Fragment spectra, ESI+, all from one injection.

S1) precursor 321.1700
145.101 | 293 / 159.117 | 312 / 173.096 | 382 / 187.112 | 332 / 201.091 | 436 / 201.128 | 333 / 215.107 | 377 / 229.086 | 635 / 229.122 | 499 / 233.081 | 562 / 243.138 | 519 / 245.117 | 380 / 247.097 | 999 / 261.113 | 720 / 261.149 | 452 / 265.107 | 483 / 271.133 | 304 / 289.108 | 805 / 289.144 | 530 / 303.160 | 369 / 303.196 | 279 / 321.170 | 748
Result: Ion formula probably C18H25O5+. Eluted at 4.8 min.
Peaks: 145.101 C11H13+ | 159.117 C12H15+ | 173.096 C12H13O+ | 187.112 C13H15O+ | 201.091 C13H13O2+ | 201.128 C14H17O+ | 215.107 C14H15O2+ | 229.122 C15H17O2+ | 233.081 C13H13O4+ | 243.138 C16H19O2+ | 245.117 C15H17O3+ | 247.097 C14H15O4+ | 261.113 C15H17O4+ | 261.149 C16H21O3+ | 265.107 C14H17O5+ | 271.133 C17H19O3+ | 289.144 C17H21O4+ | 303.160 C18H23O4+ | 321.170 C18H25O5+ (precursor)

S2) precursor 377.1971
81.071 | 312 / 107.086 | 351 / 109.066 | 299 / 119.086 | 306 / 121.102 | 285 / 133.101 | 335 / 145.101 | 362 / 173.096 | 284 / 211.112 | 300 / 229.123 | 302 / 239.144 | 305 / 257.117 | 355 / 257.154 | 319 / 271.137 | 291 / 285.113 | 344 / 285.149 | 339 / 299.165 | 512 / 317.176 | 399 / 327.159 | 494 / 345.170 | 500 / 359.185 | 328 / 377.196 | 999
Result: C21H29O6+; most likely C21H28O6 as [M+H]+. No structure assigned. Eluted at 4.8 min.
Peaks: 81.071 C6H9+ | 107.086 C8H11+ | 109.066 C7H9O+ | 119.086 C9H11+ | 121.102 C9H13+ | 133.101 C10H13+ | 145.101 C11H13+ | 173.096 C12H13O+ | 211.112 C15H15O+ | 229.123 C15H17O2+ | 239.144 C17H19O+ | 257.117 C16H17O3+ | 257.154 C17H21O2+ | 285.149 C18H21O3+ | 299.165 C19H23O3+ | 317.176 C19H25O4+ | 327.159 C20H23O4+ | 345.170 C20H25O5+ | 359.185 C21H27O5+ | 377.196 C21H29O6+ (precursor)

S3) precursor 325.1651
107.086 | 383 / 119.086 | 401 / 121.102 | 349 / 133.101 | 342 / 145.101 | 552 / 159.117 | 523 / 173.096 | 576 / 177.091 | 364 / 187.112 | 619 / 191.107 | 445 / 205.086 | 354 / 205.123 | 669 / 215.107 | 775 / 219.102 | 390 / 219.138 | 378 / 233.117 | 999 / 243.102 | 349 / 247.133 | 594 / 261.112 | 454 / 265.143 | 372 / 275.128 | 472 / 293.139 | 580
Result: C17H25O6+; most likely C17H24O6 as [M+H]+. No structure assigned. Eluted at 4.9 min.
Peaks: 107.086 C8H11+ | 119.086 C9H11+ | 121.102 C9H13+ | 133.101 C10H13+ | 145.101 C11H13+ | 159.117 C12H15+ | 173.096 C12H13O+ | 177.091 C11H13O2+ | 187.112 C13H15O+ | 191.107 C12H15O2+ | 205.086 C12H13O3+ | 205.123 C13H17O2+ | 215.107 C14H15O2+ | 219.102 C13H15O3+ | 219.138 C14H19O2+ | 233.117 C14H17O3+ | 243.102 C15H15O3+ | 247.133 C15H19O3+ | 261.112 C15H17O4+ | 265.143 C15H21O4+ | 275.128 C16H19O4+ | 293.139 C16H21O5+

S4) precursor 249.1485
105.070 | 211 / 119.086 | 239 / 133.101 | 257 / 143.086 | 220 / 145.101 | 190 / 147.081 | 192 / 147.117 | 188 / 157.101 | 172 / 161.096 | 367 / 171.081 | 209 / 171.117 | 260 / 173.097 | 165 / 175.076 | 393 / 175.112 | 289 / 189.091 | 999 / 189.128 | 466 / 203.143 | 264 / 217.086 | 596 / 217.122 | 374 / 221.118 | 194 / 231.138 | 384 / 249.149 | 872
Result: C15H21O3+; most likely C15H20O3 as [M+H]+. No structure assigned. Eluted at 4.9 min.
Peaks: 105.070 C8H9+ | 119.086 C9H11+ | 133.101 C10H13+ | 143.086 C11H11+ | 145.101 C11H13+ | 147.081 C10H11O+ | 147.117 C11H15+ | 157.101 C12H13+ | 161.096 C11H13O+ | 171.081 C12H11O+ | 171.117 C13H15+ | 173.097 C12H13O+ | 175.076 C11H11O2+ | 175.112 C12H15O+ | 189.091 C12H13O2+ | 189.128 C13H17O+ | 203.143 C14H19O+ | 221.118 C13H17O3+ | 231.138 C15H19O2+ | 249.149 C15H21O3+ (precursor)

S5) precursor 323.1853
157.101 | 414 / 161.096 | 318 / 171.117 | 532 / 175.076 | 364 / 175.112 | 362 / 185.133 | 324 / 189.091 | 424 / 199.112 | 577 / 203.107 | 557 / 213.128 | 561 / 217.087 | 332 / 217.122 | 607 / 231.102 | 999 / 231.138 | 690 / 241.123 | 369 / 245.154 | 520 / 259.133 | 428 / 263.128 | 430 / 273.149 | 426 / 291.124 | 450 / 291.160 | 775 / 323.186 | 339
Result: Ion formula probably C18H27O5+. Eluted at 4.9 min.
Peaks: 157.101 C12H13+ | 161.096 C11H13O+ | 171.117 C13H15+ | 175.076 C11H11O2+ | 175.112 C12H15O+ | 185.133 C14H17+ | 189.091 C12H13O2+ | 203.107 C13H15O2+ | 213.128 C15H17O+ | 217.122 C14H17O2+ | 231.138 C15H19O2+ | 241.123 C16H17O2+ | 245.154 C16H21O2+ | 259.133 C16H19O3+ | 263.128 C15H19O4+ | 273.149 C17H21O3+ | 291.160 C17H23O4+ | 323.186 C18H27O5+ (precursor)

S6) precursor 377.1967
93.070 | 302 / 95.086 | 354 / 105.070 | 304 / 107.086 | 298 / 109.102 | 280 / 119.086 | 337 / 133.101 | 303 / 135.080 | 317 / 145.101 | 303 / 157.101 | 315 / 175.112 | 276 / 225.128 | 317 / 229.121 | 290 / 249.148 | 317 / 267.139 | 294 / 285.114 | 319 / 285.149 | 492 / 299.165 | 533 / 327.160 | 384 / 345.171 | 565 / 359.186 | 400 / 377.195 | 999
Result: C21H29O6+; most likely C21H28O6 as [M+H]+. No structure assigned. Eluted at 5.0 min.
Peaks: 93.070 C7H9+ | 95.086 C7H11+ | 105.070 C8H9+ | 107.086 C8H11+ | 109.102 C8H13+ | 119.086 C9H11+ | 133.101 C10H13+ | 135.080 C9H11O+ | 145.101 C11H13+ | 175.112 C12H15O+ | 225.128 C16H17O+ | 267.139 C18H19O2+ | 285.149 C18H21O3+ | 299.165 C19H23O3+ | 327.160 C20H23O4+ | 345.171 C20H25O5+ | 359.186 C21H27O5+ | 377.195 C21H29O6+ (precursor)

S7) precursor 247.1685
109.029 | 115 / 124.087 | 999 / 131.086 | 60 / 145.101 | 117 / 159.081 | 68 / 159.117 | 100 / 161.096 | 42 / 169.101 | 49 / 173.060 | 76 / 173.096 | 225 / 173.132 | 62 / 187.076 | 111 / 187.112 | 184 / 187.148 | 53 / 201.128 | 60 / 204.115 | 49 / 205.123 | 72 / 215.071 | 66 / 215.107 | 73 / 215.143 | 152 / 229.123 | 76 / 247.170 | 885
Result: Ion formula C16H23O2+; adduct and structure open. Eluted at 5.0 min.

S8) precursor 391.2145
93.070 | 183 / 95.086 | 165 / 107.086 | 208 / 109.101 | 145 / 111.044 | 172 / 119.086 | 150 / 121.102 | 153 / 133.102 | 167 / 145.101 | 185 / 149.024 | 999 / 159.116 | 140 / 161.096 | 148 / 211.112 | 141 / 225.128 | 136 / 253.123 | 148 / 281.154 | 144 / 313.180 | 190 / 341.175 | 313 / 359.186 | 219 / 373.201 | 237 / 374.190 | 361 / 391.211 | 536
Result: Mass differences fit NH3 to 374.190. Fragments with one fitting formula: 145.101 C11H13+, 133.102 C10H13+, 121.102 C9H13+, 119.086 C9H11+, 109.101 C8H13+, 107.086 C8H11+, 95.086 C7H11+, 93.070 C7H9+. Eluted at 5.0 min.

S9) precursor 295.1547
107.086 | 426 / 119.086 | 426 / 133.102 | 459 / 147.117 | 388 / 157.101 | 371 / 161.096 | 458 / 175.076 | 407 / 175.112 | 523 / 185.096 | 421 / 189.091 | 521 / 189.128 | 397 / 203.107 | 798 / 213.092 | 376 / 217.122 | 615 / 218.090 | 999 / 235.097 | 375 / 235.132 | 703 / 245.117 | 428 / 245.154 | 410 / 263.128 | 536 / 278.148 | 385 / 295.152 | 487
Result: Ion formula C16H23O5+; adduct and structure open. Eluted at 5.1 min.
Peaks: 107.086 C8H11+ | 119.086 C9H11+ | 133.102 C10H13+ | 147.117 C11H15+ | 157.101 C12H13+ | 161.096 C11H13O+ | 175.076 C11H11O2+ | 175.112 C12H15O+ | 185.096 C13H13O+ | 189.091 C12H13O2+ | 189.128 C13H17O+ | 203.107 C13H15O2+ | 213.092 C14H13O2+ | 217.122 C14H17O2+ | 235.097 C13H15O4+ | 245.117 C15H17O3+ | 263.128 C15H19O4+ | 295.152 C16H23O5+ (precursor)

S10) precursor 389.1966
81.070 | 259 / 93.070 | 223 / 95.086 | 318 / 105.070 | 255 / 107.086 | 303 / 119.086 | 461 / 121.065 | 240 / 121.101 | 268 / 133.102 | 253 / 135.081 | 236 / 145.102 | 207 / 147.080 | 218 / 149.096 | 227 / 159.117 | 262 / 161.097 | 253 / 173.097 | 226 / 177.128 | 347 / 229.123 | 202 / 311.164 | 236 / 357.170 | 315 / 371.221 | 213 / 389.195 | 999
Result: C22H29O6+; most likely C22H28O6 as [M+H]+. No structure assigned. Eluted at 5.1 min.
Possible structures for C22H28O6 [M+H]+ (probability): Quassin, COC1=CC(C)C2CC3OC(=O)CC4C(C)=C(OC)C(=O)C(C2(C)C1=O)C34C: 44% | COC1=CC(C)C2CC3OC(=O)C=C4C(C)C5OCOC5C(C43C)C2(C)C1=O: 6% | COc1occ2c1CCC1(C)C2CC2OC23C(OC)C2(C(C)C)OC2C2OC213: 5% | none of these: 45%
Peaks: 81.070 C6H9+ | 93.070 C7H9+ | 95.086 C7H11+ | 105.070 C8H9+ | 107.086 C8H11+ | 119.086 C9H11+ | 121.065 C8H9O+ | 121.101 C9H13+ | 133.102 C10H13+ | 135.081 C9H11O+ | 145.102 C11H13+ | 147.080 C10H11O+ | 149.096 C10H13O+ | 159.117 C12H15+ | 161.097 C11H13O+ | 173.097 C12H13O+ | 177.128 C12H17O+ | 229.123 C15H17O2+ | 311.164 C20H23O3+ | 357.170 C21H25O5+ | 389.195 C22H29O6+ (precursor)

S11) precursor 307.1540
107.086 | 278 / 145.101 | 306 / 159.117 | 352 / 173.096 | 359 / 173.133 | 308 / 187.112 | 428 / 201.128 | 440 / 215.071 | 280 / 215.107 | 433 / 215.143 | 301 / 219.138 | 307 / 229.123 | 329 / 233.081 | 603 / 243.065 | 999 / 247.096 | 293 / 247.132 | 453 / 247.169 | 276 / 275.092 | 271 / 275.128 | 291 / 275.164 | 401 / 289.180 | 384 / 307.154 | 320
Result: Ion formula C17H23O5+; adduct and structure open. Eluted at 5.2 min.
Peaks: 107.086 C8H11+ | 145.101 C11H13+ | 159.117 C12H15+ | 173.096 C12H13O+ | 173.133 C13H17+ | 187.112 C13H15O+ | 201.128 C14H17O+ | 215.107 C14H15O2+ | 215.143 C15H19O+ | 219.138 C14H19O2+ | 229.123 C15H17O2+ | 233.081 C13H13O4+ | 247.096 C14H15O4+ | 275.128 C16H19O4+ | 307.154 C17H23O5+ (precursor)

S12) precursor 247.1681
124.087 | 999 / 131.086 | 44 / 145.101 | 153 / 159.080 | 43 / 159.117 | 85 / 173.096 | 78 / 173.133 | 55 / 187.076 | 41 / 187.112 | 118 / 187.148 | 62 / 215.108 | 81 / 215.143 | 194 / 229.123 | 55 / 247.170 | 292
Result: Ion formula C16H23O2+; adduct and structure open. Eluted at 5.2 min.

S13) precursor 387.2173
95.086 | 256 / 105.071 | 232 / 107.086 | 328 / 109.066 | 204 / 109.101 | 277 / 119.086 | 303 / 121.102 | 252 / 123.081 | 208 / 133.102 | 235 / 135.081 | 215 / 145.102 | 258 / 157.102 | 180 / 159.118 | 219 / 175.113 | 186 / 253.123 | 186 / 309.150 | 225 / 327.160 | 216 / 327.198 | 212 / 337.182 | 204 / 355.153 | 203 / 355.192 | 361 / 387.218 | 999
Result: Ion formula probably C23H31O5+. Eluted at 5.3 min.
Peaks: 95.086 C7H11+ | 105.071 C8H9+ | 107.086 C8H11+ | 109.066 C7H9O+ | 109.101 C8H13+ | 119.086 C9H11+ | 121.102 C9H13+ | 123.081 C8H11O+ | 133.102 C10H13+ | 135.081 C9H11O+ | 145.102 C11H13+ | 157.102 C12H13+ | 159.118 C12H15+ | 175.113 C12H15O+ | 253.123 C17H17O2+ | 309.150 C20H21O3+ | 327.160 C20H23O4+ | 327.198 C21H27O3+ | 337.182 C22H25O3+ | 355.192 C22H27O4+ | 387.218 C23H31O5+ (precursor)

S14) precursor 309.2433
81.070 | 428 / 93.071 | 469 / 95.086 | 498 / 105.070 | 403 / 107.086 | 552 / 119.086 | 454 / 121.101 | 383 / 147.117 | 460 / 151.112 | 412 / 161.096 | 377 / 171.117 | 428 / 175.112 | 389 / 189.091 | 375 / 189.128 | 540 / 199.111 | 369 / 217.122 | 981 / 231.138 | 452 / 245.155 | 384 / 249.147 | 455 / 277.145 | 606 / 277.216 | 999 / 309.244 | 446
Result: Ion formula probably C19H33O3+. Eluted at 5.3 min.
Peaks: 81.070 C6H9+ | 93.071 C7H9+ | 95.086 C7H11+ | 105.070 C8H9+ | 107.086 C8H11+ | 119.086 C9H11+ | 121.101 C9H13+ | 147.117 C11H15+ | 151.112 C10H15O+ | 161.096 C11H13O+ | 277.216 C18H29O2+ | 309.244 C19H33O3+ (precursor)

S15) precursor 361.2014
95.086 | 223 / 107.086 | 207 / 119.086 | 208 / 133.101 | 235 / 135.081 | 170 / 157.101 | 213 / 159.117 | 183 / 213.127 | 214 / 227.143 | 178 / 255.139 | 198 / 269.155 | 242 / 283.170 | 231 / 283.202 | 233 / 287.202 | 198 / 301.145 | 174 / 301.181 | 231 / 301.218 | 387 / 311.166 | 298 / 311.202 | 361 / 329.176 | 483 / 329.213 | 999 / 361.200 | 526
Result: Ion formula C21H29O5+; adduct and structure open. Eluted at 5.3 min.
Peaks: 95.086 C7H11+ | 107.086 C8H11+ | 119.086 C9H11+ | 133.101 C10H13+ | 135.081 C9H11O+ | 157.101 C12H13+ | 159.117 C12H15+ | 213.127 C15H17O+ | 227.143 C16H19O+ | 255.139 C17H19O2+ | 269.155 C18H21O2+ | 283.170 C19H23O2+ | 287.202 C19H27O2+ | 301.145 C18H21O4+ | 301.181 C19H25O3+ | 311.166 C20H23O3+ | 329.176 C20H25O4+ | 361.200 C21H29O5+ (precursor)

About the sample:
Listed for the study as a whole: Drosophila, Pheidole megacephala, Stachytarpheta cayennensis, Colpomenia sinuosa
Instrument: Q Exactive
Preparation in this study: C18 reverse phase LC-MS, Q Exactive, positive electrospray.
Material: seawater dissolved organic matter
Latitude and longitude as deposited: 21.64 N, 158.06 W
Method: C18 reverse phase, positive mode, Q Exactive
Extract: methanol (100%)
Data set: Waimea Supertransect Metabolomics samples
